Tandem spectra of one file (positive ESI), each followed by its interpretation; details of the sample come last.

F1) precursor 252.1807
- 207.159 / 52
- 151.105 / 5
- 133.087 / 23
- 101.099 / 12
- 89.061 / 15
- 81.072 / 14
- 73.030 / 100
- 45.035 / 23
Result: Losses from the precursor: CH3NO to 207.159. Small ions: 89.061 C4H9O2+. Commonly read as 89.061 (polyethylene glycol unit), though other structures fit. No confident formula. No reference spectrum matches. tR 7.4 min.

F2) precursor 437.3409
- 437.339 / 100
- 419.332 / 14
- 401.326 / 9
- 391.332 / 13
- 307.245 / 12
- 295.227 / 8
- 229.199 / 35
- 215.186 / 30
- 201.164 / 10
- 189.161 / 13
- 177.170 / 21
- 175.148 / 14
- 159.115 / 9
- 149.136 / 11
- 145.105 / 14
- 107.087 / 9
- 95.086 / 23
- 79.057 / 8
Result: Ion formula C30H45O2+; adduct and structure open. tR 7.3 min.

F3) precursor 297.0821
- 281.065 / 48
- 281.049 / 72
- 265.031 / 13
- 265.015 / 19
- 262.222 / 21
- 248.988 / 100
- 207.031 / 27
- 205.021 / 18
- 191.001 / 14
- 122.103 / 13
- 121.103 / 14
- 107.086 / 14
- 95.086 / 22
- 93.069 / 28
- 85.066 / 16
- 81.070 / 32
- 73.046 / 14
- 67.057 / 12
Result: Reads as siloxane background ion. A better scan would help confirm this. tR 7.4 min.

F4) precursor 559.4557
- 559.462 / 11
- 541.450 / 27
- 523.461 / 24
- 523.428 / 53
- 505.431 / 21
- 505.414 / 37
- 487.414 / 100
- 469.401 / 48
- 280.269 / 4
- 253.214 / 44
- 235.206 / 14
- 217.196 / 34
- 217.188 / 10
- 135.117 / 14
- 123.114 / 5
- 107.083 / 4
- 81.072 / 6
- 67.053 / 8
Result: Tentative composition C32H63O7+. tR 7.3 min.
Fragment ions: m/z 135.117 C10H15+; m/z 217.196 C16H25+; m/z 235.206 C16H27O+; m/z 469.401 C32H53O2+ (H10O5 lost); m/z 487.414 C32H55O3+ (H8O4 lost); m/z 505.414 C28H57O7+ (C4H6 lost); m/z 541.450 C32H61O6+ (H2O lost); m/z 559.462 precursor
Possible structures for C32H62O7 [M+H]+ (probability): O=C(O)CCCCCCCCC(O)CCCCCCOC(=O)CCCCCCCCC(O)CCCCCCO, p=0.17; O=C(O)CCCCCCCCC(CCCCCCO)OC(=O)CCCCCCCCC(O)CCCCCCO, p=0.05; not listed, p=0.78

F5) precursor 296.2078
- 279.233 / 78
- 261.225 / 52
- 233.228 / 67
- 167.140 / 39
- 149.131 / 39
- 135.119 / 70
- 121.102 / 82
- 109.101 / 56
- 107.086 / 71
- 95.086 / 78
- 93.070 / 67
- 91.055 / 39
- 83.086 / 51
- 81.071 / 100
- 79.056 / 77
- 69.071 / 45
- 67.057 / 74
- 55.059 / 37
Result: Small ions: 109.101 C8H13+, 107.086 C8H11+, 95.086 C7H11+, 93.070 C7H9+, 91.055 C7H7+, 83.086 C6H11+, 81.071 C6H9+, 69.071 C5H9+. Commonly read as 91.055 (benzyl or tropylium), though other structures fit. Ranked ion formulas (unconfirmed): C13H30NO6+ (score 0.13, explains 51%). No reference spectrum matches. tR 7.4 min.

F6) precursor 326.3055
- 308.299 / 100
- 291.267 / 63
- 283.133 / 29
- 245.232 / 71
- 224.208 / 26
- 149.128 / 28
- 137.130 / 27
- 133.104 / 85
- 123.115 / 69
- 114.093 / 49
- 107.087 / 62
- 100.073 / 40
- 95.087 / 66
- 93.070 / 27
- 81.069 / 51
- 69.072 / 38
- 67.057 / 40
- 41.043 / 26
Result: Ion formula C20H40NO2+; adduct and structure open. Some main peaks are unassigned, so the spectrum may be mixed. tR 7.4 min.

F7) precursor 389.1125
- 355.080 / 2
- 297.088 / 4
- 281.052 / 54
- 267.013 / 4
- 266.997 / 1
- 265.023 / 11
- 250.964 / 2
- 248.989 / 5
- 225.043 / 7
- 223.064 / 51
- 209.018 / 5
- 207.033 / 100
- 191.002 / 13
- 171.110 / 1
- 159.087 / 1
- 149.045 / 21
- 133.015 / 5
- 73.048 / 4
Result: Reads as siloxane background ion. tR 7.4 min.

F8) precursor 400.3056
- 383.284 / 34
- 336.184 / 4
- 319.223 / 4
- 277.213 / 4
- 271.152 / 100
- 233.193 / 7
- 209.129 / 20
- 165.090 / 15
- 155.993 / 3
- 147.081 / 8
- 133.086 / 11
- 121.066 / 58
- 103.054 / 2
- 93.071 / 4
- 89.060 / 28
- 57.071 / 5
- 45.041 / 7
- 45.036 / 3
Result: Ion formula C22H42NO5+; adduct and structure open. A better scan would help confirm this. tR 7.3 min.

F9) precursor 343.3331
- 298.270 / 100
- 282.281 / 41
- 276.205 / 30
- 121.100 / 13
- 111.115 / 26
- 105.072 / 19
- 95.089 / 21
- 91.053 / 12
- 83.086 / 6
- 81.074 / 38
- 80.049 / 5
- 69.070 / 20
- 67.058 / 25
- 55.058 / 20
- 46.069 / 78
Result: Tentative composition C20H43N2O2+. This ion alone may not settle the call. Some main peaks are unassigned, so the spectrum may be mixed. tR 7.4 min.

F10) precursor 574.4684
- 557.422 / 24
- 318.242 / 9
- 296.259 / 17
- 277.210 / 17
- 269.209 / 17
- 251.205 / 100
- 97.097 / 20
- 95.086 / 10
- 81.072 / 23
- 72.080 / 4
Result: Tentative composition C32H64NO7+. Some main peaks are unassigned, so the spectrum may be mixed. tR 7.3 min.

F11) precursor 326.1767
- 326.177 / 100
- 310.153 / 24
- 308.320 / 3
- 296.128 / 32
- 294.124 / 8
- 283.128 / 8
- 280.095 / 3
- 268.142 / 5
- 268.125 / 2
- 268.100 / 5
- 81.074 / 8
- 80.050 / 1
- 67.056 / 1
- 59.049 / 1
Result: Tentative composition C20H24NO3+. A better scan would help confirm this. tR 7.3 min.

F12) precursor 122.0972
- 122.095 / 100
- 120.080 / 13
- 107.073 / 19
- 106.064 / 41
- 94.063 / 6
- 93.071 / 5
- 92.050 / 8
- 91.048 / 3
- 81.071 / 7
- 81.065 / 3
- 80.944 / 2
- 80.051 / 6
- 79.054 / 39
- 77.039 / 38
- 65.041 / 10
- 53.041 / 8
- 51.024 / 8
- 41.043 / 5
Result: C8H12N+; most likely C8H11N as [M+H]+. No structure assigned. Likely class: Pyridines and derivatives. tR 7.3 min.
Fragment ions: m/z 51.024 C4H3+ (C4H9N lost); m/z 77.039 C6H5+ (C2H7N lost); m/z 79.054 C6H7+ (C2H5N lost); m/z 80.051 C5H6N+ (C3H6 lost); m/z 81.071 C6H9+ (C2H3N lost); m/z 92.050 C6H6N+ (C2H6 lost); m/z 93.071 C7H9+ (CH3N lost); m/z 122.095 precursor
Possible structures for C8H11N [M+H]+ (probability): 2,4,6-Trimethylpyridine, Cc1cc(C)nc(C)c1, p=0.28; 2,3,6-trimethylpyridine, Cc1ccc(C)c(C)n1, p=0.06; 2,3,5-Trimethylpyridine, Cc1cnc(C)c(C)c1, p=0.04; not listed, p=0.62

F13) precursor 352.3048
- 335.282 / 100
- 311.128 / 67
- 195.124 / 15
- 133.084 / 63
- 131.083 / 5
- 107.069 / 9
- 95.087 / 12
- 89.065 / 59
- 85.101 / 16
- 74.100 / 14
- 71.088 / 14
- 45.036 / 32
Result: Ion formula C18H42NO5+; adduct and structure open. A better scan would help confirm this. Some main peaks are unassigned, so the spectrum may be mixed. tR 7.3 min.

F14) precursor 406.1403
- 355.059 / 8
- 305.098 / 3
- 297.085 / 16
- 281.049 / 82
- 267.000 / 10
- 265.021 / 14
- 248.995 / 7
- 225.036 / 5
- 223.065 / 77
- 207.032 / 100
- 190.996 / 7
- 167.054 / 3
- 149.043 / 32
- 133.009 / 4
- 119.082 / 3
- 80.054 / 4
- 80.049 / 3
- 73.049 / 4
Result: Reads as siloxane background ion. tR 7.4 min.

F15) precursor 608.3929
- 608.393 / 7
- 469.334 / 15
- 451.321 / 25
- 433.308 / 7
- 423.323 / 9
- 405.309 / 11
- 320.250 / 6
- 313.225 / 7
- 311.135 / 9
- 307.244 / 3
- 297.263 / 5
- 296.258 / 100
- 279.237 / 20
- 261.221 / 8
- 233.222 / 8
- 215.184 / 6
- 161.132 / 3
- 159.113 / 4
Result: Tentative composition C37H54NO6+. tR 7.3 min.
Fragment ions: m/z 261.221 C18H29O+; m/z 296.258 C18H34NO2+; m/z 423.323 C29H43O2+; m/z 433.308 C30H41O2+; m/z 451.321 C30H43O3+; m/z 608.393 precursor

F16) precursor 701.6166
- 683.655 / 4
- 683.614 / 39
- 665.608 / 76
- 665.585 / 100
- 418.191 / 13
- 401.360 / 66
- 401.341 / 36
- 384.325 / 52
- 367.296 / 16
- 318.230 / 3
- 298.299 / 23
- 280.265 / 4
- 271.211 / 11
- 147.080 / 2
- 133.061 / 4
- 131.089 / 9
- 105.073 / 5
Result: Tentative composition C44H81N2O4+. tR 7.3 min.
Fragment ions: m/z 280.265 C18H34NO+; m/z 367.296 C21H39N2O3+; m/z 384.325 C26H42NO+; m/z 401.360 C24H49O4+; m/z 683.614 C44H79N2O3+ (H2O lost)
Possible structures for C44H80N2O4 [M+H]+ (probability): CCCCCCC(O)CCCCCCCCCCC(=O)NCc1cccc(CNC(=O)CCCCCCCCCCC(O)CCCCCC)c1, p=0.35; not listed, p=0.65

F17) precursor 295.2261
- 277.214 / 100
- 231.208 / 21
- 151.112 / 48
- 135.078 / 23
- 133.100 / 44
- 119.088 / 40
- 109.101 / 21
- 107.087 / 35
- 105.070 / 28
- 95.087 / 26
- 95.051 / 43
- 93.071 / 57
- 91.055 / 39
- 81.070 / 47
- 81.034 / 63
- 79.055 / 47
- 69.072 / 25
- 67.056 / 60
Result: Ion formula C18H31O3+; adduct and structure open. tR 7.3 min.
Fragment ions: m/z 79.055 C6H7+; m/z 81.034 C5H5O+; m/z 81.070 C6H9+; m/z 91.055 C7H7+; m/z 93.071 C7H9+; m/z 95.087 C7H11+; m/z 105.070 C8H9+; m/z 109.101 C8H13+; m/z 133.100 C10H13+; m/z 151.112 C10H15O+

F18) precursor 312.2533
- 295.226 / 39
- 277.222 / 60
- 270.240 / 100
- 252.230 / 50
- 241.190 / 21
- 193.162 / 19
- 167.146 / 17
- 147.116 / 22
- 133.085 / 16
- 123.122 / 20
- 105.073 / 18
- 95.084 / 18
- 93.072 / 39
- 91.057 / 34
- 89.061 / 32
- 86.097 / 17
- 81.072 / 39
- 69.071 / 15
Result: Tentative composition C18H34NO3+. Some main peaks are unassigned, so the spectrum may be mixed. tR 7.2 min.

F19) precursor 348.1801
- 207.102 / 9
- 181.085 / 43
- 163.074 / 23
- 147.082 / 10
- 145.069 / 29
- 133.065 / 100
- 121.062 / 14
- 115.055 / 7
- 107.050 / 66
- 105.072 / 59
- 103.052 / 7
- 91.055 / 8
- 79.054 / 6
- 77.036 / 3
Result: C19H26NO5+; most likely C19H22O5 as [M+NH4]+. No structure assigned. tR 7.3 min.
Fragment ions: m/z 79.054 C6H7+; m/z 91.055 C7H7+; m/z 107.050 C7H7O+; m/z 115.055 C9H7+; m/z 133.065 C9H9O+; m/z 147.082 C10H11O+; m/z 163.074 C10H11O2+; m/z 181.085 C10H13O3+; m/z 207.102 C12H15O3+
Possible structures for C19H22O5 [M+NH4]+ (probability): OCC(O)COc1ccc(Cc2ccc(OCC3CO3)cc2)cc1, p=0.18; OCC(O)COc1ccccc1Cc1ccccc1OCC1CO1, p=0.06; OCC(O)COc1ccccc1Cc1ccc(OCC2CO2)cc1, p=0.05; not listed, p=0.71

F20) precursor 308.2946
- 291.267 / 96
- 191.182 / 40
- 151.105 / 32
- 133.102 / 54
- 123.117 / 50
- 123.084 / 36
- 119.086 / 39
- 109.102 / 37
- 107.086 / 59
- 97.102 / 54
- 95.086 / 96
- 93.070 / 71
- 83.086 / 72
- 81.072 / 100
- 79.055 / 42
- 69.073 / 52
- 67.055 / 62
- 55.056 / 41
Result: Ion formula C20H38NO+; adduct and structure open. tR 7.4 min.
Fragment ions: m/z 67.055 C5H7+; m/z 79.055 C6H7+; m/z 83.086 C6H11+; m/z 93.070 C7H9+; m/z 95.086 C7H11+; m/z 97.102 C7H13+; m/z 107.086 C8H11+; m/z 109.102 C8H13+; m/z 119.086 C9H11+; m/z 123.117 C9H15+; m/z 133.102 C10H13+; m/z 291.267 C20H35O+ (NH3 lost)

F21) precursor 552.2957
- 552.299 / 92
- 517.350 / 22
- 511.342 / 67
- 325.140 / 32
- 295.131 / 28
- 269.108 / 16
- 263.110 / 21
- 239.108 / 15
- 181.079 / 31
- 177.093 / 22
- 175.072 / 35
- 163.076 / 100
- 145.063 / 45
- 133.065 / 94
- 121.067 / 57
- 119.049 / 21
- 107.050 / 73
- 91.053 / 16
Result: Tentative composition C32H42NO7+. tR 7.4 min.
Fragment ions: m/z 91.053 C7H7+; m/z 107.050 C7H7O+; m/z 119.049 C8H7O+; m/z 133.065 C9H9O+; m/z 163.076 C10H11O2+; m/z 239.108 C16H15O2+; m/z 295.131 C19H19O3+; m/z 552.299 precursor

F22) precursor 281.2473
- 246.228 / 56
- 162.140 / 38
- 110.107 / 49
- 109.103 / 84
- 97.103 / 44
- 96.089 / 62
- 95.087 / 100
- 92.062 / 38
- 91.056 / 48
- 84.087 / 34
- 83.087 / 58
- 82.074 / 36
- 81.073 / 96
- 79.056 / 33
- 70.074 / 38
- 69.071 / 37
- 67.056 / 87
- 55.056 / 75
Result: Ion formula C18H33O2+; adduct and structure open. Some main peaks are unassigned, so the spectrum may be mixed. tR 7.3 min.

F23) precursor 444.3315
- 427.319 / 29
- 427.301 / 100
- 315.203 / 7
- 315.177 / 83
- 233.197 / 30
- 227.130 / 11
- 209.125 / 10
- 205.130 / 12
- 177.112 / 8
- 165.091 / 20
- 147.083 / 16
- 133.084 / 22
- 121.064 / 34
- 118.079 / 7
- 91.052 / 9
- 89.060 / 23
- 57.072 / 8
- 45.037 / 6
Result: Ion formula C24H46NO6+; adduct and structure open. A better scan would help confirm this. tR 7.3 min.

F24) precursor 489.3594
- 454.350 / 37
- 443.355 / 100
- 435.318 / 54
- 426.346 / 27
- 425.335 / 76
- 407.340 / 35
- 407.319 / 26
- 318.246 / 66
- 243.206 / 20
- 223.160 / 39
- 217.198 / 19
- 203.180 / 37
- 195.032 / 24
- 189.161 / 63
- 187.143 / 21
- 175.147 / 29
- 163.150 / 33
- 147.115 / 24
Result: Tentative composition C30H49O5+. A better scan would help confirm this. Some main peaks are unassigned, so the spectrum may be mixed. tR 7.3 min.

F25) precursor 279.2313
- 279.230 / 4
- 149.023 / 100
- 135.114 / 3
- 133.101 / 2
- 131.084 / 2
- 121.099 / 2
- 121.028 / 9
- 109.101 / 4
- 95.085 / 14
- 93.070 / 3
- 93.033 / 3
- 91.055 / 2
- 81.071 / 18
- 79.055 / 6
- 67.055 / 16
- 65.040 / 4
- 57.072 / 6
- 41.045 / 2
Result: Ion formula C18H31O2+; adduct and structure open. Some main peaks are unassigned, so the spectrum may be mixed. tR 7.3 min.

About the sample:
Instrument: TripleTOF 5600
Study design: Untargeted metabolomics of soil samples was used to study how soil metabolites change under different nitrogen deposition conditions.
Run type: pooled QC
Method: positive mode, TripleTOF 5600
Project: Nitrogen deposition soil samples
